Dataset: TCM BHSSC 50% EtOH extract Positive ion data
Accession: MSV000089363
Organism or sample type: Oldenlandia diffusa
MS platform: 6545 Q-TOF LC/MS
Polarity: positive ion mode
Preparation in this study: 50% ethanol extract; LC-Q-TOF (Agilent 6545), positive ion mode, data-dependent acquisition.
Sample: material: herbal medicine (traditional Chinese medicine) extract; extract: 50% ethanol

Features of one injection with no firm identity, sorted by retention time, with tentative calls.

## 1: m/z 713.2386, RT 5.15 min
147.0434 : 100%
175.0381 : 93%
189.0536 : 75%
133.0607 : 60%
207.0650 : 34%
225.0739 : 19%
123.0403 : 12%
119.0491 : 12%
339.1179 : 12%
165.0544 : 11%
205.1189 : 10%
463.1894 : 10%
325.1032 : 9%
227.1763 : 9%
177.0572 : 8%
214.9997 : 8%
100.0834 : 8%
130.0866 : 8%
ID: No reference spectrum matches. Tentative formulas, best first: C31H41N2O17+ (score 0.16, explains 94%).

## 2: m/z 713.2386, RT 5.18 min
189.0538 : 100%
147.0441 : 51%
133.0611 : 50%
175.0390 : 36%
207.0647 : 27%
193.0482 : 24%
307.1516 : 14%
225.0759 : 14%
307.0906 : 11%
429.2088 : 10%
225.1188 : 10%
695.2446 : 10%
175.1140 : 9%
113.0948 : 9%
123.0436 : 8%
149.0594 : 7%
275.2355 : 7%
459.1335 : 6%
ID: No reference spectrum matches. Tentative formulas, best first: C31H41N2O17+ (score 0.14, explains 92%).

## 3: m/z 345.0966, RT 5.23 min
329.0641 : 100% "C17H13O7+ (loss of CH4)"
314.0414 : 34%
287.0545 : 28% "C15H11O6+ (loss of C3H6O)"
284.0664 : 26%
330.0747 : 15%
137.0584 : 14% "C8H9O2+"
302.0772 : 13%
283.0611 : 13% "C16H11O5+ (loss of C2H6O2)"
286.0477 : 12%
272.0673 : 11%
257.0435 : 11% "C14H9O5+ (loss of C4H8O2)"
259.0593 : 11% "C14H11O5+ (loss of C4H6O2)"
192.0407 : 10%
213.0536 : 10% "C13H9O3+"
299.0507 : 9%
241.0464 : 8%
327.0472 : 7%
269.0459 : 7% "C15H9O5+ (loss of C3H8O2)"
ID: Ion C18H17O7+, likely [M+H]+ of C18H16O7; structure open. Estimated probability 1.00.
Ranked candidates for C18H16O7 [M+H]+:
  Pachypodol, COc1cc(O)c2c(=O)c(OC)c(-c3ccc(O)c(OC)c3)oc2c1 (0.16)
  Ayanin, COc1cc(O)c2c(=O)c(OC)c(-c3ccc(OC)c(O)c3)oc2c1 (0.10)
  COc1ccc(-c2oc3cc(O)cc(O)c3c(=O)c2OC)cc1OC (0.07)
  Quercetin 3,5,3'-trimethyl ether, COc1cc(-c2oc3cc(O)cc(OC)c3c(=O)c2OC)ccc1O (0.05)
  other (0.62)

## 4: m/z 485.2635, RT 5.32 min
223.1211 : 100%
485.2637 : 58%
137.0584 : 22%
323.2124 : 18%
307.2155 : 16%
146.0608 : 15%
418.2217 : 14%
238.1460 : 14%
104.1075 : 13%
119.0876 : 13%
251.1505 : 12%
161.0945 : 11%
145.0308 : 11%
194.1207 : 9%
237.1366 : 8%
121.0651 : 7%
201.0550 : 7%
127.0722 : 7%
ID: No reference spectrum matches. Formula: undetermined. Neutral losses: C6H10O5 to 323.2124. Fragments with one fitting formula: 104.1075 C5H14NO+.

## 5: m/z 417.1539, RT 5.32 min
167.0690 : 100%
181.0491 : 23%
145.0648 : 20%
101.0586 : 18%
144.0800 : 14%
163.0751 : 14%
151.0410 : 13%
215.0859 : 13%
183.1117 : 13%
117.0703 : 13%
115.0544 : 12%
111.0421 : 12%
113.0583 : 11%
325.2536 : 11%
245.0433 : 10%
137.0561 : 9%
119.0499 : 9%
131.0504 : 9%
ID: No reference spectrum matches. Formula: undetermined. Fragments with one fitting formula: 117.0703 C9H9+, 115.0544 C9H7+.

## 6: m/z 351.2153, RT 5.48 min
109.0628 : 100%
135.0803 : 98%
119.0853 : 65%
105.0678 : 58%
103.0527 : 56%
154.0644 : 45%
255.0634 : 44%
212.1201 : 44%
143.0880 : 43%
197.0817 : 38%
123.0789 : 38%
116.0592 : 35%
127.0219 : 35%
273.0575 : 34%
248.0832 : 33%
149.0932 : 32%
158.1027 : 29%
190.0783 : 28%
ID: Ion C20H31O5+, likely [M+H]+ of C20H30O5; structure open. Some main peaks are unassigned, so the spectrum may be mixed.

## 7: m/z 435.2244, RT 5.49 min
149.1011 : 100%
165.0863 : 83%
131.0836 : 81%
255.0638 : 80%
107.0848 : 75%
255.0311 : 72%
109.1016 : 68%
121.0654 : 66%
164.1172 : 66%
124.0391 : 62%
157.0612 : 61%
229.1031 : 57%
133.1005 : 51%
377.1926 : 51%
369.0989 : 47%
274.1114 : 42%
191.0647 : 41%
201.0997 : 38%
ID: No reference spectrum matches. Formula: undetermined. Fragments with one fitting formula: 133.1005 C10H13+, 121.0654 C8H9O+, 109.1016 C8H13+.

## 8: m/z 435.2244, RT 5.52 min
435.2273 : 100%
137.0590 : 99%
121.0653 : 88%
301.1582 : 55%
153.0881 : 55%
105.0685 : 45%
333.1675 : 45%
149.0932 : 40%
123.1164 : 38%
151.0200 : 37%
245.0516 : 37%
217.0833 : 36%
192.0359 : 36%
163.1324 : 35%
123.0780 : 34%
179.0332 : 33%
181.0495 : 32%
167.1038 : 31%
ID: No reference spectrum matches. Formula: undetermined. Fragments with one fitting formula: 163.1324 C8H19O3+, 123.1164 C9H15+, 121.0653 C8H9O+.

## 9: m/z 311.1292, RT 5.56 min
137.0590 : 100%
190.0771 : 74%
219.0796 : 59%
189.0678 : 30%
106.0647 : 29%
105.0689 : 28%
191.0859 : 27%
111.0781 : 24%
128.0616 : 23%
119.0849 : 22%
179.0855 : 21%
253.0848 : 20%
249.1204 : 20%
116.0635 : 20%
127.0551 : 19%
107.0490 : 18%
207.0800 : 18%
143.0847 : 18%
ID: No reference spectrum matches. Formula: undetermined. Neutral losses: C5H8O4 to 179.0855. Fragments with one fitting formula: 119.0849 C9H11+, 106.0647 C7H8N+.

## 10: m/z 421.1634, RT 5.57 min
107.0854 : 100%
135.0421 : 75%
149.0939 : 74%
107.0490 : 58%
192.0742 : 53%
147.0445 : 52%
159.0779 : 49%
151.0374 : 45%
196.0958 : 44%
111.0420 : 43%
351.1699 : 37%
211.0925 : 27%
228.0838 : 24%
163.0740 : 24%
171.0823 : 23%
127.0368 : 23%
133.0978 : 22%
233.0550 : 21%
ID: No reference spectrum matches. Formula: undetermined. Fragments with one fitting formula: 107.0854 C8H11+.

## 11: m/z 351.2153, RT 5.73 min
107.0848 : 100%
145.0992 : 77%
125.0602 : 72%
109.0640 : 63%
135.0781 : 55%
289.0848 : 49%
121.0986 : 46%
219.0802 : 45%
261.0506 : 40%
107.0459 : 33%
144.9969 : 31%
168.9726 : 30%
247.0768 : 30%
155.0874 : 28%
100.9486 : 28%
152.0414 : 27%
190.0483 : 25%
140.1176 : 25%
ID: Best ion formula, uncertain: C20H31O5+. Some main peaks are unassigned, so the spectrum may be mixed.

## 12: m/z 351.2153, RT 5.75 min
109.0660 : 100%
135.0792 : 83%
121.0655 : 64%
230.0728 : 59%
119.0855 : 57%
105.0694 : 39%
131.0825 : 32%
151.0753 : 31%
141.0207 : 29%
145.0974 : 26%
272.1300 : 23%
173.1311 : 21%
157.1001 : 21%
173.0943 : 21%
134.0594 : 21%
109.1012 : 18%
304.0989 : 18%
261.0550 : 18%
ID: Ion C20H31O5+, likely [M+H]+ of C20H30O5; structure open.

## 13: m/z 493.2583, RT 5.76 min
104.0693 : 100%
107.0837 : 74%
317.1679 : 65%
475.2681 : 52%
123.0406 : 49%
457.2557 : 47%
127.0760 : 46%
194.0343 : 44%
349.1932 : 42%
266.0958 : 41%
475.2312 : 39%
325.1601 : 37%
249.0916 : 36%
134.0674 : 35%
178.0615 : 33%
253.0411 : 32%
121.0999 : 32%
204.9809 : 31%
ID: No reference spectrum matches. Formula: undetermined. Fragments with one fitting formula: 127.0760 C7H11O2+, 104.0693 C4H10NO2+.

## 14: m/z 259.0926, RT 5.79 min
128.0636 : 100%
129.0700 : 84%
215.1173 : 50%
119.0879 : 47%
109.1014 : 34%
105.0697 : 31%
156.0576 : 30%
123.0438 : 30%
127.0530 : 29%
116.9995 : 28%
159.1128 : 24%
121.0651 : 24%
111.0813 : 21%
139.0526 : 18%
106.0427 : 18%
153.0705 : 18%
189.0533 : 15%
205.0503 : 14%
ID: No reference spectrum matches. Formula: undetermined. Fragments with one fitting formula: 129.0700 C10H9+, 111.0813 C7H11O+, 109.1014 C8H13+, 105.0697 C8H9+.

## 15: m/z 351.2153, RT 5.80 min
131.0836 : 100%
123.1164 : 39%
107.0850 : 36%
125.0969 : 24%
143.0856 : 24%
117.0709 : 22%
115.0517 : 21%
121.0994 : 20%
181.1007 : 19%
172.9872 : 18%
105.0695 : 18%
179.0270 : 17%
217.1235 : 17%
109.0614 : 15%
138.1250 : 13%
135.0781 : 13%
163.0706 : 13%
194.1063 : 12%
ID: Ion C20H31O5+, likely [M+H]+ of C20H30O5; structure open. Some main peaks are unassigned, so the spectrum may be mixed.

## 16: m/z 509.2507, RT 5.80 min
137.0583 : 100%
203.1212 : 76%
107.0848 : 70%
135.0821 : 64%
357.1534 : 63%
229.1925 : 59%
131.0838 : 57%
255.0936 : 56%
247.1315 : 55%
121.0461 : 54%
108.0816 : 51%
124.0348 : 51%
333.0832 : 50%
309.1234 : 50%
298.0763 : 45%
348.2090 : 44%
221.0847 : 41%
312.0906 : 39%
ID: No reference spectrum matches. Formula: undetermined. Fragments with one fitting formula: 108.0816 C7H10N+.

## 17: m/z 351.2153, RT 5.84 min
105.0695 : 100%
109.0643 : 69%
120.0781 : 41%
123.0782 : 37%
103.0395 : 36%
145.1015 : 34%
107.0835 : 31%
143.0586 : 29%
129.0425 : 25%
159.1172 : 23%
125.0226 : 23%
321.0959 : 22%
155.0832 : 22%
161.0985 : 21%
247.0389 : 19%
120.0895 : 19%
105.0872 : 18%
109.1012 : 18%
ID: Ion C20H31O5+, likely [M+H]+ of C20H30O5; structure open. Some main peaks are unassigned, so the spectrum may be mixed.

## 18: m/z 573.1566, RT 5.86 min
203.0508 : 100% "C6H12NaO6+"
189.0565 : 23%
118.0827 : 19%
128.0684 : 18%
241.1574 : 15%
229.0457 : 15% "C11H10NaO4+"
125.0578 : 12% "C5H10NaO2+"
161.0593 : 11% "C10H9O2+"
245.0488 : 11% "C6H13O10+"
253.1291 : 10% "C10H21O7+"
275.1954 : 10%
207.0651 : 9% "C11H11O4+"
111.0780 : 9% "C5H12NaO+"
157.0785 : 8%
201.0943 : 8%
109.0617 : 8% "C5H10NaO+"
147.0430 : 8% "C9H7O2+"
138.1003 : 8%
ID: Best ion formula, uncertain: C26H30NaO13+. Estimated probability 0.78.

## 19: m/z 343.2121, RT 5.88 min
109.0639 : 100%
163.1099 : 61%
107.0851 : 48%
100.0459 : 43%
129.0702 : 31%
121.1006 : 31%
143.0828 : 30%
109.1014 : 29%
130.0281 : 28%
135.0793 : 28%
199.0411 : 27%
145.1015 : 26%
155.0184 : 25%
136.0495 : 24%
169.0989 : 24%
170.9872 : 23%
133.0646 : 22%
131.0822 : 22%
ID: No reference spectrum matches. Formula: undetermined. Fragments with one fitting formula: 145.1015 C11H13+, 129.0702 C10H9+, 121.1006 C9H13+, 109.1014 C8H13+, 107.0851 C8H11+.

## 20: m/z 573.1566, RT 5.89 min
203.0506 : 100% "C6H12NaO6+"
149.0960 : 53% "C10H13O+"
197.0208 : 49%
145.1016 : 42% "C11H13+"
133.1005 : 42% "C10H13+"
193.0529 : 37%
173.1333 : 36% "C13H17+"
169.0316 : 36%
114.9664 : 34%
207.0651 : 32% "C11H11O4+"
229.0498 : 30% "C13H9O4+"
190.1578 : 30%
231.0995 : 29%
128.0793 : 29%
164.0787 : 27%
153.0919 : 27% "C9H13O2+"
215.0253 : 26%
104.1076 : 26%
ID: Best ion formula, uncertain: C26H30NaO13+. This scan alone may not settle the call. Estimated probability 0.77.

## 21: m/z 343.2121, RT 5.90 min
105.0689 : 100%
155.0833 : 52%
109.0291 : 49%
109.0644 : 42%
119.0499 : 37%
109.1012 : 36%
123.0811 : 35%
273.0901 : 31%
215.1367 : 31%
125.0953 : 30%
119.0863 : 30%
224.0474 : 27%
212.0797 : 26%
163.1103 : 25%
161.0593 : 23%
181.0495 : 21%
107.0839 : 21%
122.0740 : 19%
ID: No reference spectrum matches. Formula: undetermined. Fragments with one fitting formula: 123.0811 C8H11O+, 119.0863 C9H11+, 109.1012 C8H13+, 109.0291 C6H5O2+.

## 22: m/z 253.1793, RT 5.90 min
107.0852 : 100% "C8H11+"
179.0506 : 34%
129.0680 : 25% "C10H9+"
105.0698 : 25% "C8H9+"
142.0775 : 22%
103.0541 : 21% "C8H7+"
181.0649 : 17%
153.0705 : 14%
169.0994 : 12% "C13H13+ (loss of C2H12O3)"
123.1165 : 11% "C9H15+"
171.1146 : 11%
123.0817 : 10%
159.0430 : 10%
210.0757 : 10%
191.0837 : 9%
131.0860 : 8% "C10H11+"
147.1158 : 4%
ID: Best ion formula, uncertain: C15H25O3+. Estimated probability 0.87.
Ranked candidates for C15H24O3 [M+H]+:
  Uvidin A, CC1(C)CCCC2(C)C1C(=O)C1OC1(C)C2CO (0.10)
  Sativene Epoxide, CC(C)C1CCC2(C)C3C(O)C(O)C(C13)C21CO1 (0.04)
  other (0.86)

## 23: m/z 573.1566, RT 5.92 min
203.0513 : 100% "C6H12NaO6+"
175.0381 : 35% "C10H7O3+"
229.0467 : 34%
159.0392 : 32%
473.2499 : 26%
207.0633 : 25%
106.0852 : 23%
177.0522 : 23% "C8H10NaO3+"
555.2691 : 22%
147.0461 : 22%
445.1324 : 20%
185.1332 : 20% "C14H17+"
145.0636 : 18% "C10H9O+"
135.0781 : 18% "C7H12NaO+"
191.0924 : 17% "C8H15O5+"
208.0662 : 16%
109.0636 : 15% "C7H9O+"
137.0581 : 15%
ID: Best ion formula, uncertain: C26H30NaO13+. Estimated probability 0.79.

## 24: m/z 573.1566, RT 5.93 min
203.0512 : 100% "C6H12NaO6+"
105.0731 : 21%
229.0431 : 19%
121.1013 : 15% "C9H13+"
189.0574 : 15%
175.0386 : 15% "C10H7O3+"
147.0445 : 14% "C9H7O2+"
102.0999 : 14%
200.9668 : 13%
215.0251 : 12%
133.0604 : 12%
193.0481 : 11%
109.0663 : 11%
102.0545 : 11%
145.1015 : 10% "C11H13+"
278.0646 : 10%
317.0845 : 10%
186.1326 : 10%
ID: Best ion formula, uncertain: C26H30NaO13+. Estimated probability 0.57.

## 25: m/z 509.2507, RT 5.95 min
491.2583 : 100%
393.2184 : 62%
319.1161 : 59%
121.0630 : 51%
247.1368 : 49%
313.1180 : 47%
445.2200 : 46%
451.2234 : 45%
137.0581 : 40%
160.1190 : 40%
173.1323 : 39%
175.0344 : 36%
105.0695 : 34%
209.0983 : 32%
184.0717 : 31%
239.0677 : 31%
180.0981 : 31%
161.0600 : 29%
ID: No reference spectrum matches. Formula: undetermined. Fragments with one fitting formula: 173.1323 C13H17+, 105.0695 C8H9+.
